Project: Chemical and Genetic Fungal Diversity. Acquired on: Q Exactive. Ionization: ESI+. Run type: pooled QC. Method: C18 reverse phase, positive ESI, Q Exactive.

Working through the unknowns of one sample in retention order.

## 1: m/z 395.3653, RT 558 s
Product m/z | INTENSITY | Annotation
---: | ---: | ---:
395.367 | 100 | C29H47+ precursor
69.070 | 47 | C5H9+
145.101 | 40 | C11H13+
81.070 | 40 | C6H9+
159.116 | 40 | C12H15+
133.101 | 28 | C10H13+
95.085 | 26 | C7H11+
182.117 | 25 | 
83.085 | 24 | C6H11+
147.116 | 23 | C11H15+
Best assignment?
C29H47+; most likely C29H50O2 as [M+H-2H2O]+. No structure assigned. Estimated probability 0.86.

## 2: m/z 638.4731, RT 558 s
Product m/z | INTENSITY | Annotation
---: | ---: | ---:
638.473 | 100 | C38H65NNaO5+ precursor
333.202 | 61 | C18H30NaO4+
311.293 | 44 | C20H39O2+
315.192 | 19 | C18H28NaO3+
177.088 | 9 | C9H14NaO2+
269.149 | 8 | 
207.099 | 6 | C10H16NaO3+
73.028 | 6 | C3H5O2+
312.297 | 5 | 
334.206 | 5 | 
Best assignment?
Best ion formula, uncertain: C38H65NNaO5+. This ion alone may not settle the call. Estimated probability 0.56.

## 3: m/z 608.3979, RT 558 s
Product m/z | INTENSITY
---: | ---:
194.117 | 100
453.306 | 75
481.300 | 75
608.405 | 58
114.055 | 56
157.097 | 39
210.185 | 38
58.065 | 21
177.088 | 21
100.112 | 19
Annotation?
Small ions: 157.097 C7H13N2O2+, 114.055 C5H8NO2+, 100.112 C6H14N+, 58.065 C3H8N+.
